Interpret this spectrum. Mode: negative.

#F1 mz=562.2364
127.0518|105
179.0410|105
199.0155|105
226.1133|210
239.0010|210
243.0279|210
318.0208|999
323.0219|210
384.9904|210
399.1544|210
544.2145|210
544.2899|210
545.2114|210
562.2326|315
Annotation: No formula scored well. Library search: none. The spectrum may be mixed. tR 7.2 min.

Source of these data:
Sample origin: Homo sapiens
Acquired on: ABI Sciex 6600 TripleTOF
Run details: strain: PLC/PRF/5 (PLC) hepatocellular carcinoma cell line; genotype: wild type; material: Cultured cells; chromatography: HILIC; ACQUITY UPLC BEH Amide (100 x 2.1mm,1.7um)
Dataset: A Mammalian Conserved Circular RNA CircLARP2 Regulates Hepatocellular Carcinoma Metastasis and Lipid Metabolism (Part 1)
